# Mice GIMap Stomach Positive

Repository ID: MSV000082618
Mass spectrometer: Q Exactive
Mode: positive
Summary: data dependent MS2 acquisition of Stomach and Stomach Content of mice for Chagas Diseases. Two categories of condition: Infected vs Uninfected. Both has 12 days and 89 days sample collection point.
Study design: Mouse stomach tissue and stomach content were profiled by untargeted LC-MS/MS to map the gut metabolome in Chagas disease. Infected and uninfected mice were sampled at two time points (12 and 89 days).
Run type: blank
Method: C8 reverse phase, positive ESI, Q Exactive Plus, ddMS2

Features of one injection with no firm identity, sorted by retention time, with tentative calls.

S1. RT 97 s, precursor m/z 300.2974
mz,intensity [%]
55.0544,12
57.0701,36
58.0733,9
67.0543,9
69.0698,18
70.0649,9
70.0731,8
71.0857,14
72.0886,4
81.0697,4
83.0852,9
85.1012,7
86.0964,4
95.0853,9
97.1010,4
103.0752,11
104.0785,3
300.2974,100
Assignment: Small ions: 97.1010 C7H13+, 95.0853 C7H11+, 86.0964 C5H12N+, 85.1012 C6H13+, 83.0852 C6H11+, 81.0697 C6H9+, 71.0857 C5H11+, 70.0649 C4H8N+, 69.0698 C5H9+, 67.0543 C5H7+, 57.0701 C4H9+, 55.0544 C4H7+. Possible markers: 70.0649 (proline immonium).

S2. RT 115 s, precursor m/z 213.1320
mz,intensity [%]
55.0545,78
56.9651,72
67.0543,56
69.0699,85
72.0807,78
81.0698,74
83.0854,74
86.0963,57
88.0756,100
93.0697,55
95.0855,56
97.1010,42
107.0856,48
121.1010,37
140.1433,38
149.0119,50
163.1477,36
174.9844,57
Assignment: Small ions: 163.1477 C12H19+, 121.1010 C9H13+, 107.0856 C8H11+, 97.1010 C7H13+, 95.0855 C7H11+, 93.0697 C7H9+, 88.0756 C4H10NO+, 86.0963 C5H12N+, 83.0854 C6H11+, 81.0698 C6H9+, 72.0807 C4H10N+, 69.0699 C5H9+, 67.0543 C5H7+, 55.0545 C4H7+. Possible markers: 86.0963 (leucine or isoleucine immonium).

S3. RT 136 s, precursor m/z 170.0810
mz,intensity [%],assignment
55.9346,14,
70.0652,16,C4H8N+
70.9578,17,
88.9683,14,
92.0494,67,C6H6N+ (C2H6O3 lost)
93.0572,99,C6H7N+•
96.0804,11,C6H10N+ (C2H2O3 lost)
107.9597,15,
110.0598,13,C6H8NO+ (C2H4O2 lost)
113.9636,13,
124.0758,28,C7H10NO+ (CH2O2 lost)
128.9507,100,
128.9708,12,
142.0863,31,C7H12NO2+ (CO lost)
146.9606,20,
146.9734,13,
152.0707,38,C8H10NO2+ (H2O lost)
170.0809,71,C8H12NO3+ (precursor)
Assignment: Ion formula C8H12NO3+; adduct and structure open.
Ranked candidates for C8H11NO3 [M+H]+: pyridoxine, Cc1ncc(CO)c(CO)c1O, p=0.08 | 6-Acetyl-2,3-dihydro-2-(hydroxymethyl)-4(1H)-pyridinone, CC(=O)C1=CC(=O)CC(CO)N1, p=0.05 | 7-(hydroxymethyl)-2,3-dihydro-1H-pyrrolizine-1,2-diol, OCc1ccn2c1C(O)C(O)C2, p=0.04 | none of these, p=0.83

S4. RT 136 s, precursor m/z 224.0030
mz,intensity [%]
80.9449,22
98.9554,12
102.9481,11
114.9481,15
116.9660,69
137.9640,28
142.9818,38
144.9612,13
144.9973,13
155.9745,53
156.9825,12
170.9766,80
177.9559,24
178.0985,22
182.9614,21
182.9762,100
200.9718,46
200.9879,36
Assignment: Likely inorganic or metal-containing ion.

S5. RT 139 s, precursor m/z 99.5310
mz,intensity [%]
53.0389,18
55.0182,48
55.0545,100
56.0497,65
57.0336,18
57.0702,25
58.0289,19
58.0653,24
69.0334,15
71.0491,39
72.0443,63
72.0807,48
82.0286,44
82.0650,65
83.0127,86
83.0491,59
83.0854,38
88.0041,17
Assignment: No annotation.

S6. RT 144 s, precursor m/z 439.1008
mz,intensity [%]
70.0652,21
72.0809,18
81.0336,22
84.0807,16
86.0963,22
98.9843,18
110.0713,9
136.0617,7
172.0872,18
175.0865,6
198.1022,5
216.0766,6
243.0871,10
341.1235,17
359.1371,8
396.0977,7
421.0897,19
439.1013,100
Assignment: Candidate ion formulas, none certain: C17H20N4O8P+ (85% of fragment height). Mass differences fit H2O to 421.0897, H3PO4 to 341.1235. Small ions: 172.0872 C10H10N3+, 136.0617 C5H6N5+, 110.0713 C5H8N3+, 86.0963 C5H12N+, 84.0807 C5H10N+, 81.0336 C5H5O+, 72.0809 C4H10N+, 70.0652 C4H8N+. Possible markers: 136.0617 (protonated adenine), 110.0713 (histidine immonium), 86.0963 (leucine or isoleucine immonium).

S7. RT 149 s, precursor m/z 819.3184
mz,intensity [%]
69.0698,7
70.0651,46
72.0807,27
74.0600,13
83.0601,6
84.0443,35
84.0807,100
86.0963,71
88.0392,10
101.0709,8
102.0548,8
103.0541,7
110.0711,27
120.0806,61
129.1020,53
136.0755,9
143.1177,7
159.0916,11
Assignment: Small ions: 159.0916 C10H11N2+, 143.1177 C7H15N2O+, 136.0755 C8H10NO+, 129.1020 C6H13N2O+, 120.0806 C8H10N+, 110.0711 C5H8N3+, 103.0541 C8H7+, 102.0548 C4H8NO2+, 101.0709 C4H9N2O+, 88.0392 C3H6NO2+, 86.0963 C5H12N+, 84.0807 C5H10N+, 84.0443 C4H6NO+, 83.0601 C4H7N2+, 74.0600 C3H8NO+, 72.0807 C4H10N+, 70.0651 C4H8N+, 69.0698 C5H9+. Possible markers: 120.0806 (phenylalanine immonium), 110.0711 (histidine immonium), 86.0963 (leucine or isoleucine immonium).

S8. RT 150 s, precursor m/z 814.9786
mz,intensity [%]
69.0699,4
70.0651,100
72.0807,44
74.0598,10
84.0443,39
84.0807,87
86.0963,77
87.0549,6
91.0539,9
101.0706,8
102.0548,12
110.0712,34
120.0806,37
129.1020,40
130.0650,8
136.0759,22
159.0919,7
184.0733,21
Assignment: Small ions: 159.0919 C10H11N2+, 136.0759 C8H10NO+, 130.0650 C9H8N+, 129.1020 C6H13N2O+, 120.0806 C8H10N+, 110.0712 C5H8N3+, 102.0548 C4H8NO2+, 101.0706 C4H9N2O+, 91.0539 C7H7+, 87.0549 C3H7N2O+, 86.0963 C5H12N+, 84.0807 C5H10N+, 84.0443 C4H6NO+, 74.0598 C3H8NO+, 72.0807 C4H10N+, 70.0651 C4H8N+. Possible markers: 136.0759 (tyrosine immonium), 120.0806 (phenylalanine immonium), 110.0712 (histidine immonium).

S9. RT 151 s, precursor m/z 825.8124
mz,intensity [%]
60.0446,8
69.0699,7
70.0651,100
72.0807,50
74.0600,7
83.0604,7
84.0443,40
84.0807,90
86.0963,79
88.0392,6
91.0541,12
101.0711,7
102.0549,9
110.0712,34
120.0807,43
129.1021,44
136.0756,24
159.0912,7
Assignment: Small ions: 159.0912 C10H11N2+, 136.0756 C8H10NO+, 129.1021 C6H13N2O+, 120.0807 C8H10N+, 110.0712 C5H8N3+, 102.0549 C4H8NO2+, 101.0711 C4H9N2O+, 91.0541 C7H7+, 88.0392 C3H6NO2+, 86.0963 C5H12N+, 84.0807 C5H10N+, 84.0443 C4H6NO+, 83.0604 C4H7N2+, 74.0600 C3H8NO+, 72.0807 C4H10N+, 70.0651 C4H8N+, 69.0699 C5H9+, 60.0446 C2H6NO+. Possible markers: 136.0756 (tyrosine immonium), 120.0807 (phenylalanine immonium), 110.0712 (histidine immonium).

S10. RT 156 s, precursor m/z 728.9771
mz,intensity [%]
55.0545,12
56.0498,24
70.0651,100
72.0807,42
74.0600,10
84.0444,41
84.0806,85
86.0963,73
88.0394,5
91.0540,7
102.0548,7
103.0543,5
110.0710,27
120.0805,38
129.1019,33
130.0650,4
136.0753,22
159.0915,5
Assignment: Small ions: 159.0915 C10H11N2+, 136.0753 C8H10NO+, 129.1019 C6H13N2O+, 120.0805 C8H10N+, 110.0710 C5H8N3+, 102.0548 C4H8NO2+, 91.0540 C7H7+, 86.0963 C5H12N+, 84.0806 C5H10N+, 84.0444 C4H6NO+, 74.0600 C3H8NO+, 72.0807 C4H10N+, 70.0651 C4H8N+, 56.0498 C3H6N+, 55.0545 C4H7+. Possible markers: 136.0753 (tyrosine immonium), 120.0805 (phenylalanine immonium), 110.0710 (histidine immonium).

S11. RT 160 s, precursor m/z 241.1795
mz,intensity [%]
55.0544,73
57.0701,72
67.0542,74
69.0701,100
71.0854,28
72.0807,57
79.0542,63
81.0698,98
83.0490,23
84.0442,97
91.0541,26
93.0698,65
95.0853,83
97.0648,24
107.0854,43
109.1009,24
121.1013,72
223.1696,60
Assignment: Mass differences fit H2O to 223.1696. Small ions: 121.1013 C9H13+, 109.1009 C8H13+, 107.0854 C8H11+, 97.0648 C6H9O+, 95.0853 C7H11+, 93.0698 C7H9+, 83.0490 C5H7O+, 81.0698 C6H9+, 79.0542 C6H7+, 71.0854 C5H11+, 69.0701 C5H9+, 67.0542 C5H7+, 57.0701 C4H9+, 55.0544 C4H7+.

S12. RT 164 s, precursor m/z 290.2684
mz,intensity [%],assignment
56.0498,8,C3H6N+
57.0702,6,C4H9+
58.0654,4,C3H8N+
60.0445,2,C2H6NO+
71.0855,2,C5H11+
74.0600,8,C3H8NO+
88.0755,28,C4H10NO+
118.0861,6,C5H12NO2+
122.0811,5,C4H12NO3+
125.9973,2,
150.9926,3,
151.1230,3,
163.0179,3,
242.2476,32,C15H32NO+ (CH4O2 lost)
265.0419,3,
267.0586,11,
290.2687,100,C16H36NO3+ (precursor)
Assignment: Tentatively N,N-bis(2-hydroxyethyl)dodecan-1-amine oxide, CCCCCCCCCCCC[N+]([O-])(CCO)CCO or a related isomer (C16H35NO3, [M+H]+). Likely class: Organonitrogen compounds.
Ranked candidates for C16H35NO3 [M+H]+: N,N-bis(2-hydroxyethyl)dodecan-1-amine oxide, CCCCCCCCCCCC[N+]([O-])(CCO)CCO, p=0.50 | none of these, p=0.50

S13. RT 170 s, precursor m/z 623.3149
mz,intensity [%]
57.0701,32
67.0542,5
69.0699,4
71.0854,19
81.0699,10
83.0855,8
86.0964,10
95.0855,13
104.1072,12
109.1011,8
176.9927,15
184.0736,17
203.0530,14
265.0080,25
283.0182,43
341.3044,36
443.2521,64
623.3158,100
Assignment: Mass differences fit C6H12O6 to 443.2521. Small ions: 109.1011 C8H13+, 104.1072 C5H14NO+, 95.0855 C7H11+, 86.0964 C5H12N+, 83.0855 C6H11+, 81.0699 C6H9+, 71.0854 C5H11+, 69.0699 C5H9+, 67.0542 C5H7+, 57.0701 C4H9+. Possible markers: 104.1072 (choline).

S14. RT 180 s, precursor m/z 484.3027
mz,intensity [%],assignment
57.0337,23,C3H5O+
57.0701,49,C4H9+
60.0446,42,C2H6NO+
71.0855,41,C5H11+
75.0440,72,C3H7O2+
85.1011,20,C6H13+
86.0962,10,C5H12N+
88.0392,96,C3H6NO2+
98.9841,87,H4O4P+
104.1069,33,C5H14NO+
105.1102,13,
106.0498,100,C3H8NO3+
155.0101,26,C3H8O5P+
173.0208,11,C3H10O6P+
299.2940,29,C19H39O2+
312.2812,10,
379.2607,17,C19H40O5P+
397.2707,49,C19H42O6P+ (C3H5NO2 lost)
Assignment: A weak lead: LPS O-16:0, C22H46NO8P, [M+H]+.

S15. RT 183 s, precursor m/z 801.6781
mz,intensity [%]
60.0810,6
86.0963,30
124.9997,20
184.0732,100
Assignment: Small ions: 86.0963 C5H12N+, 60.0810 C3H10N+.
